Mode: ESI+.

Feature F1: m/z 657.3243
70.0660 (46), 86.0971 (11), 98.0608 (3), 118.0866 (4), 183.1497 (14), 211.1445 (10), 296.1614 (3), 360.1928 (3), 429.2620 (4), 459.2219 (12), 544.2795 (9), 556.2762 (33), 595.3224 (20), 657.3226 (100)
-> Likely formula C30H46N6O9 ([M+Na]+, ion C30H46N6NaO9+). A better scan would help confirm this. RT = 469 s.
Fragment ions: 70.0660 C4H8N+; 86.0971 C5H12N+; 98.0608 C5H8NO+; 118.0866 C5H12NO2+; 183.1497 C10H19N2O+; 211.1445 C11H19N2O2+; 296.1614 C14H22N3O4+; 360.1928 C19H26N3O4+; 544.2795 C27H38N5O7+; 556.2762 C26H39N5NaO7+; 595.3224 C29H44N6NaO6+ (loss of CH2O3); 657.3226 precursor

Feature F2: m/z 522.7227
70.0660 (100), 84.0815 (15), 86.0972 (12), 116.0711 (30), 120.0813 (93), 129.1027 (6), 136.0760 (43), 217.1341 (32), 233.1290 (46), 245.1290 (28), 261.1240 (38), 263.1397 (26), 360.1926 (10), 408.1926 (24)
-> Fragments with one fitting formula: 136.0760 C8H10NO+, 129.1027 C6H13N2O+, 120.0813 C8H10N+, 116.0711 C5H10NO2+, 86.0972 C5H12N+, 84.0815 C5H10N+. Often a marker: 136.0760 (tyrosine immonium), 120.0813 (phenylalanine immonium), 84.0815 (lysine or pipecolate immonium); isomers are possible. No formula scored well. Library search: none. RT = 472 s

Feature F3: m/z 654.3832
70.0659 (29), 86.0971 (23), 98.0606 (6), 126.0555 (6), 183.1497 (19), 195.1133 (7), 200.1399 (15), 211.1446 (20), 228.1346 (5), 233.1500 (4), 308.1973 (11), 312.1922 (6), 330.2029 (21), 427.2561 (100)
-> Tentatively CCC(C)C(NC(=O)C(N)CC(N)=O)C(=O)N1CCCC1C(=O)N1CCCC1C(=O)NC(CC(C)C)C(=O)NC(C(=O)O)C(C)O or a related isomer (C30H51N7O9, [M+H]+). Likely class: Polypeptides. RT = 472 s.
Possible structures for C30H51N7O9 [M+H]+ (probability): CCC(C)C(NC(=O)C(N)CC(N)=O)C(=O)N1CCCC1C(=O)N1CCCC1C(=O)NC(CC(C)C)C(=O)NC(C(=O)O)C(C)O (0.52); CC(C)CC(NC(=O)C1CCCN1C(=O)C1CCCN1C(=O)C(CC(C)C)NC(=O)C(N)CC(N)=O)C(=O)NC(C(=O)O)C(C)O (0.06); CCC(C)C(NC(=O)C1CCCN1C(=O)C1CCCN1C(=O)C(NC(=O)C(N)CC(N)=O)C(C)CC)C(=O)NC(C(=O)O)C(C)O (in silico) (0.03); something else (0.39)
Fragment ions: 70.0659 C4H8N+; 86.0971 C5H12N+; 98.0606 C5H8NO+; 126.0555 C6H8NO2+; 183.1497 C10H19N2O+; 195.1133 C10H15N2O2+; 200.1399 C9H18N3O2+; 211.1446 C11H19N2O2+; 228.1346 C10H18N3O3+; 233.1500 C10H21N2O4+; 308.1973 C16H26N3O3+; 312.1922 C15H26N3O4+; 330.2029 C15H28N3O5+; 427.2561 C20H35N4O6+

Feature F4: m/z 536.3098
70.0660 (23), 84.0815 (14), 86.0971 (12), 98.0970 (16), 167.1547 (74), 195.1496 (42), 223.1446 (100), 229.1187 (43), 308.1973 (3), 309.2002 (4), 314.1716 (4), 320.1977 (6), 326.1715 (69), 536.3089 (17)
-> Ion formula probably C26H42N5O7+. RT = 464 s.
Fragment ions: 70.0660 C4H8N+; 84.0815 C5H10N+; 86.0971 C5H12N+; 98.0970 C6H12N+; 167.1547 C10H19N2+; 195.1496 C11H19N2O+; 223.1446 C12H19N2O2+; 229.1187 C10H17N2O4+; 320.1977 C17H26N3O3+; 326.1715 C15H24N3O5+; 536.3089 precursor

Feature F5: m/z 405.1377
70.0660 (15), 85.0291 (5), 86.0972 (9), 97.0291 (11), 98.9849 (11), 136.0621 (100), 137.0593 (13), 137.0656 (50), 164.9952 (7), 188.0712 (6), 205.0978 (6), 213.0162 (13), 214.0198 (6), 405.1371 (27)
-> Likely formula C14H22N5O7P ([M+H]+, ion C14H23N5O7P+). Likely class: Purine nucleotides. What was isolated is the M+1 isotope of that ion. RT = 468 s

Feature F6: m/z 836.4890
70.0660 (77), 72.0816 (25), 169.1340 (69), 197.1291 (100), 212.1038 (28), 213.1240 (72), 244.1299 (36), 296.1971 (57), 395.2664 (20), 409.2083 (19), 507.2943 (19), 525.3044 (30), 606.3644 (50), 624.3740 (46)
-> Likely formula C39H65N9O11 ([M+H]+, ion C39H66N9O11+). RT = 463 s.
Fragment ions: 70.0660 C4H8N+; 72.0816 C4H10N+; 169.1340 C9H17N2O+; 197.1291 C10H17N2O2+; 212.1038 C9H14N3O3+; 213.1240 C10H17N2O3+; 244.1299 C10H18N3O4+; 296.1971 C15H26N3O3+; 409.2083 C18H33O10+; 624.3740 C29H50N7O8+

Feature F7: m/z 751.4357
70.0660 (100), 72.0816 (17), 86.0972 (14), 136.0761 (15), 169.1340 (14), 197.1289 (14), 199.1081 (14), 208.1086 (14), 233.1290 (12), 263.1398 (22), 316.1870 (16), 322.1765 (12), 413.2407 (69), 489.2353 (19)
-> Ion formula probably C35H59N8O10+. RT = 471 s.
Fragment ions: 70.0660 C4H8N+; 72.0816 C4H10N+; 86.0972 C5H12N+; 136.0761 C8H10NO+; 169.1340 C9H17N2O+; 197.1289 C10H17N2O2+; 199.1081 C9H15N2O3+; 208.1086 C10H14N3O2+; 233.1290 C13H17N2O2+; 263.1398 C14H19N2O3+; 316.1870 C14H26N3O5+; 322.1765 C16H24N3O4+; 489.2353 C24H33N4O7+

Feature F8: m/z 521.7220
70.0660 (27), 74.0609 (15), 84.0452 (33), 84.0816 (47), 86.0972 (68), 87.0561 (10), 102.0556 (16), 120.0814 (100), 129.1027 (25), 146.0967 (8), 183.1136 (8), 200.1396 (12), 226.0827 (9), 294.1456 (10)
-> Fragments with one fitting formula: 146.0967 C10H12N+, 129.1027 C6H13N2O+, 120.0814 C8H10N+, 102.0556 C4H8NO2+, 86.0972 C5H12N+. Often a marker: 120.0814 (phenylalanine immonium), 86.0972 (leucine or isoleucine immonium); isomers are possible. No formula scored well. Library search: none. RT = 469 s

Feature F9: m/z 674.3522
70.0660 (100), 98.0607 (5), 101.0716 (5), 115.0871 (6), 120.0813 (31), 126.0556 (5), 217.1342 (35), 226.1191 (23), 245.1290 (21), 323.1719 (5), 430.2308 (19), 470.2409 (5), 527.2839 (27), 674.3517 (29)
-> Tentatively CC(C)C(NC(=O)C(CO)NC(=O)C(CCC(N)=O)NC(=O)C1CCCN1C(=O)C1CCCN1C(=O)C(N)Cc1ccccc1)C(=O)O or a related isomer (C32H47N7O9, [M+H]+). Likely class: Polypeptides. RT = 465 s.
Possible structures for C32H47N7O9 [M+H]+ (probability): CC(C)C(NC(=O)C(CO)NC(=O)C(CCC(N)=O)NC(=O)C1CCCN1C(=O)C1CCCN1C(=O)C(N)Cc1ccccc1)C(=O)O (0.68); something else (0.32)
Fragment ions: 70.0660 C4H8N+; 98.0607 C5H8NO+; 101.0716 C4H9N2O+; 115.0871 C5H11N2O+; 120.0813 C8H10N+; 126.0556 C6H8NO2+; 217.1342 C13H17N2O+; 226.1191 C10H16N3O3+; 245.1290 C14H17N2O2+; 430.2308 C18H32N5O7+; 527.2839 C23H39N6O8+; 674.3517 precursor

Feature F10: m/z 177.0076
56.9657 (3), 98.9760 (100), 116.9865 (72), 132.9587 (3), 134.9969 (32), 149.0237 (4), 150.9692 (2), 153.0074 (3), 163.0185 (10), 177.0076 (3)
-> Likely calcium adduct ion: CaC4H9O5+. RT = 469 s

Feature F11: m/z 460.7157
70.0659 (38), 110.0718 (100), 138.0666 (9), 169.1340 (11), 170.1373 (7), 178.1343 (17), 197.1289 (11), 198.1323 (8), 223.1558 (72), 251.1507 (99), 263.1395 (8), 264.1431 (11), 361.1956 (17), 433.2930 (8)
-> Fragments with one fitting formula: 169.1340 C9H17N2O+, 138.0666 C6H8N3O+, 110.0718 C5H8N3+. Often a marker: 110.0718 (histidine immonium); isomers are possible. No formula scored well. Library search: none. RT = 471 s

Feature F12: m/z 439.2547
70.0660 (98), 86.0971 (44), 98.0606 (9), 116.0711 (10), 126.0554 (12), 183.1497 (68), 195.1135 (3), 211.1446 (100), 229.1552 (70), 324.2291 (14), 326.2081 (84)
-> Likely formula C21H34N4O6 ([M+H]+, ion C21H35N4O6+). A better scan would help confirm this. RT = 475 s.
Fragment ions: 70.0660 C4H8N+; 86.0971 C5H12N+; 98.0606 C5H8NO+; 116.0711 C5H10NO2+; 126.0554 C6H8NO2+; 183.1497 C10H19N2O+; 211.1446 C11H19N2O2+; 229.1552 C11H21N2O3+; 324.2291 C17H30N3O3+; 326.2081 C16H28N3O4+

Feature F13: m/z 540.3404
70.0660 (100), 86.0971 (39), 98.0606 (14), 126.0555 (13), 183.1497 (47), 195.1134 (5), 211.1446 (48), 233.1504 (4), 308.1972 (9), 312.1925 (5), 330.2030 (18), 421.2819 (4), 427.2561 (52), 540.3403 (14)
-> Tentatively CCC(C)C(N)C(=O)N1CCCC1C(=O)N1CCCC1C(=O)NC(CC(C)C)C(=O)NC(C(=O)O)C(C)O or a related isomer (C26H45N5O7, [M+H]+). Likely class: Polypeptides. RT = 475 s.
Possible structures for C26H45N5O7 [M+H]+ (probability): CCC(C)C(N)C(=O)N1CCCC1C(=O)N1CCCC1C(=O)NC(CC(C)C)C(=O)NC(C(=O)O)C(C)O (0.28); CCC(C)C(N)C(=O)N1CCCC1C(=O)N1CCCC1C(=O)NC(C(=O)NC(C(=O)O)C(C)O)C(C)CC (in silico) (0.03); CC(C)CC(N)C(=O)N1CCCC1C(=O)N1CCCC1C(=O)NC(CC(C)C)C(=O)NC(C(=O)O)C(C)O (in silico) (0.03); something else (0.66)
Fragment ions: 70.0660 C4H8N+; 86.0971 C5H12N+; 98.0606 C5H8NO+; 126.0555 C6H8NO2+; 183.1497 C10H19N2O+; 195.1134 C10H15N2O2+; 211.1446 C11H19N2O2+; 233.1504 C10H21N2O4+; 308.1972 C16H26N3O3+; 312.1925 C15H26N3O4+; 330.2030 C15H28N3O5+; 427.2561 C20H35N4O6+; 540.3403 precursor

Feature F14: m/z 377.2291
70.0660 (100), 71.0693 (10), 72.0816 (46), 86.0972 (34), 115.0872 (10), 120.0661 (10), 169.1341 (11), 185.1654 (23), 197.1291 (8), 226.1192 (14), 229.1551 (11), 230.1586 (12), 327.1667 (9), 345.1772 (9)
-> Ion formula probably C17H33N2O7+. This spectrum alone may not be enough to confirm it. RT = 464 s.
Fragment ions: 70.0660 C4H8N+; 72.0816 C4H10N+; 86.0972 C5H12N+; 115.0872 C5H11N2O+; 120.0661 C4H10NO3+; 169.1341 C9H17N2O+; 185.1654 C10H21N2O+; 197.1291 C10H17N2O2+; 229.1551 C11H21N2O3+

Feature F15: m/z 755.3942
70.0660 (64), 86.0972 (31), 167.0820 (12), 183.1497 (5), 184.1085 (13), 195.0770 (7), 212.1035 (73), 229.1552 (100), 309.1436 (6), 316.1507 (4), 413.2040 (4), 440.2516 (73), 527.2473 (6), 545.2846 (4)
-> Likely formula C33H54N8O12 ([M+H]+, ion C33H55N8O12+). RT = 472 s.
Fragment ions: 70.0660 C4H8N+; 86.0972 C5H12N+; 167.0820 C8H11N2O2+; 183.1497 C10H19N2O+; 184.1085 C8H14N3O2+; 195.0770 C9H11N2O3+; 212.1035 C9H14N3O3+; 229.1552 C11H21N2O3+; 309.1436 C11H17N8O3+; 527.2473 C22H35N6O9+

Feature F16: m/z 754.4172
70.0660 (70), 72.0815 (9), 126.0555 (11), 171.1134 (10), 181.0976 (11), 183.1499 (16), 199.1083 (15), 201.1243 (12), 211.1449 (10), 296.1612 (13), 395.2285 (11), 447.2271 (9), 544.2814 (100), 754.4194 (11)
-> Likely formula C35H59N7O9S ([M+H]+, ion C35H60N7O9S+). Likely class: Polypeptides. RT = 472 s.
Fragment ions: 70.0660 C4H8N+; 72.0815 C4H10N+; 126.0555 C6H8NO2+; 171.1134 C8H15N2O2+; 181.0976 C9H13N2O2+; 183.1499 C10H19N2O+; 199.1083 C9H15N2O3+; 201.1243 C9H17N2O3+; 211.1449 C11H19N2O2+; 296.1612 C14H22N3O4+; 754.4194 precursor

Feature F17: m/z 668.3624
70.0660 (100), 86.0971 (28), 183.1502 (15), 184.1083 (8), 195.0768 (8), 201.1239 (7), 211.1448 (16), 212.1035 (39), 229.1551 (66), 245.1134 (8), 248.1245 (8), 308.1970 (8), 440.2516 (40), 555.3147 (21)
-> Likely formula C30H49N7O10 ([M+H]+, ion C30H50N7O10+). RT = 474 s.
Fragment ions: 70.0660 C4H8N+; 86.0971 C5H12N+; 183.1502 C10H19N2O+; 184.1083 C8H14N3O2+; 195.0768 C9H11N2O3+; 201.1239 C9H17N2O3+; 211.1448 C11H19N2O2+; 212.1035 C9H14N3O3+; 229.1551 C11H21N2O3+; 245.1134 C10H17N2O5+; 248.1245 C9H18N3O5+; 555.3147 C25H43N6O8+

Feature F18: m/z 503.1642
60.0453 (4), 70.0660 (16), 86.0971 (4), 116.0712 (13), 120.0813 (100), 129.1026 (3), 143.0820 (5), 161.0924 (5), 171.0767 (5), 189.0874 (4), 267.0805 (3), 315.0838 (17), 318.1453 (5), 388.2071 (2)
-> Fragments with one fitting formula: 143.0820 C6H11N2O2+, 120.0813 C8H10N+, 116.0712 C5H10NO2+. Often a marker: 120.0813 (phenylalanine immonium); isomers are possible. No formula scored well. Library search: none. RT = 469 s

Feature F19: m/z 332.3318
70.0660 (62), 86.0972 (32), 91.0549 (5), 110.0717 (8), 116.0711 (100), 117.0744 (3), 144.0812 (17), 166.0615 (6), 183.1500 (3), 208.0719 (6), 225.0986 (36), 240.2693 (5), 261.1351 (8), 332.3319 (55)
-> Ion formula probably C23H42N+. This spectrum alone may not be enough to confirm it. RT = 465 s

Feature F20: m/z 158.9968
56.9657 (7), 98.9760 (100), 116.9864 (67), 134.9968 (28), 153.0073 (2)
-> Likely inorganic or metal-containing ion. RT = 464 s

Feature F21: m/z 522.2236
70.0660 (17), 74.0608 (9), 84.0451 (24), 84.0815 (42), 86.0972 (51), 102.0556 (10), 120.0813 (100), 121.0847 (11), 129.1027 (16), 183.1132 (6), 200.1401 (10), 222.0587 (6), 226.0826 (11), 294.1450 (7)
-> Fragments with one fitting formula: 129.1027 C6H13N2O+, 120.0813 C8H10N+, 102.0556 C4H8NO2+, 86.0972 C5H12N+, 84.0815 C5H10N+, 84.0451 C4H6NO+, 74.0608 C3H8NO+. Often a marker: 120.0813 (phenylalanine immonium), 86.0972 (leucine or isoleucine immonium), 84.0815 (lysine or pipecolate immonium); isomers are possible. No formula scored well. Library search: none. RT = 470 s

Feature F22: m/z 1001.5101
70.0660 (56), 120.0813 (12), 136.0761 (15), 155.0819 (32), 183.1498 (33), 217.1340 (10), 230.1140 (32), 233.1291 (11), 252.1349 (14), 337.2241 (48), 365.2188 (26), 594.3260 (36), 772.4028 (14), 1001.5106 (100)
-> Tentatively CCC(C)C(NC(=O)C1CCCN1C(=O)CNC(=O)C1CCCN1C(=O)C(Cc1ccccc1)NC(=O)C1CCCN1C(=O)C(N)Cc1ccc(O)cc1)C(=O)N1CCCC1C(=O)NC(CC(N)=O)C(=O)O or a related isomer (C50H68N10O12, [M+H]+). RT = 471 s.
Possible structures for C50H68N10O12 [M+H]+ (probability): CCC(C)C(NC(=O)C1CCCN1C(=O)CNC(=O)C1CCCN1C(=O)C(Cc1ccccc1)NC(=O)C1CCCN1C(=O)C(N)Cc1ccc(O)cc1)C(=O)N1CCCC1C(=O)NC(CC(N)=O)C(=O)O (0.41); something else (0.59)
Fragment ions: 70.0660 C4H8N+; 120.0813 C8H10N+; 136.0761 C8H10NO+; 155.0819 C7H11N2O2+; 183.1498 C10H19N2O+; 217.1340 C13H17N2O+; 230.1140 C9H16N3O4+; 233.1291 C13H17N2O2+; 252.1349 C12H18N3O3+; 1001.5106 precursor

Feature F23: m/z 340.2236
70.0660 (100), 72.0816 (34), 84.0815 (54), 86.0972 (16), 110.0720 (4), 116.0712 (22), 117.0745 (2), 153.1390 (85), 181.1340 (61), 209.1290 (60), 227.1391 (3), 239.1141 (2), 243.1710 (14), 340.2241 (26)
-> Likely formula C17H29N3O4 ([M+H]+, ion C17H30N3O4+). RT = 465 s.
Fragment ions: 70.0660 C4H8N+; 72.0816 C4H10N+; 84.0815 C5H10N+; 86.0972 C5H12N+; 110.0720 C5H8N3+; 116.0712 C5H10NO2+; 153.1390 C9H17N2+; 181.1340 C10H17N2O+; 209.1290 C11H17N2O2+; 243.1710 C12H23N2O3+ (loss of C5H7NO); 340.2241 precursor

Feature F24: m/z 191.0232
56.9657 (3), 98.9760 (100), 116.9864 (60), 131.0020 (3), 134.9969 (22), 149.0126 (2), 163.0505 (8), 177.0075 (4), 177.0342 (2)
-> Likely calcium adduct ion: CaC5H11O5+. RT = 465 s

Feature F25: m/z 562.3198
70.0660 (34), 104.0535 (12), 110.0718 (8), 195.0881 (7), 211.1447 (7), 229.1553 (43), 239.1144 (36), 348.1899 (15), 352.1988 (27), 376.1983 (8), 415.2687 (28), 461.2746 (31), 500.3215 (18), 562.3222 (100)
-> Fragments with one fitting formula: 110.0718 C5H8N3+. Often a marker: 110.0718 (histidine immonium); isomers are possible. No formula scored well. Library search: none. RT = 473 s

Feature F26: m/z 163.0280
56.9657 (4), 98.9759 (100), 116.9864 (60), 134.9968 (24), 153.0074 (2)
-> Likely inorganic or metal-containing ion. RT = 468 s

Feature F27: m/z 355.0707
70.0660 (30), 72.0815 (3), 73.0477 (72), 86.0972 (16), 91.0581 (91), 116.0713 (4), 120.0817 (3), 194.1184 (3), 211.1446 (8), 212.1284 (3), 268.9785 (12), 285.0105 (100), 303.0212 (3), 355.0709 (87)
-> Likely siloxane background ion. RT = 473 s

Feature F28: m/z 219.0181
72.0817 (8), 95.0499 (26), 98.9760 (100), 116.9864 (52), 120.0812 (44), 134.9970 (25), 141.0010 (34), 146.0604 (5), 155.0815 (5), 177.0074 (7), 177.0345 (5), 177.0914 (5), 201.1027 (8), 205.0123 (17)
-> No formula scored well. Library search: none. RT = 475 s

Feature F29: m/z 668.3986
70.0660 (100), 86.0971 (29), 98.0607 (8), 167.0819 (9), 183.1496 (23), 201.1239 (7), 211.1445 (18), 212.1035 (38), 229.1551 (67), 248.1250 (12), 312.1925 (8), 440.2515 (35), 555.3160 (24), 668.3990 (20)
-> Tentatively CCC(C)C(N)C(=O)N1CCCC1C(=O)N1CCCC1C(=O)NC(CC(C)C)C(=O)NC(C(=O)NC(CCC(N)=O)C(=O)O)C(C)O or a related isomer (C31H53N7O9, [M+H]+). Likely class: Polypeptides. RT = 471 s.
Fragment ions: 70.0660 C4H8N+; 86.0971 C5H12N+; 98.0607 C5H8NO+; 167.0819 C8H11N2O2+; 183.1496 C10H19N2O+; 201.1239 C9H17N2O3+; 211.1445 C11H19N2O2+; 212.1035 C9H14N3O3+; 229.1551 C11H21N2O3+; 248.1250 C9H18N3O5+; 312.1925 C15H26N3O4+; 440.2515 C20H34N5O6+; 555.3160 C25H43N6O8+; 668.3990 precursor

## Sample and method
Sample origin: Pseudomonas donghuensis
Mass spectrometer: Q Exactive
Preparation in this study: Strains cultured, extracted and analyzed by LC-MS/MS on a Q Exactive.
Strain: HYS
Dataset: Tiny Earth JGI strains Batch 1
Accession: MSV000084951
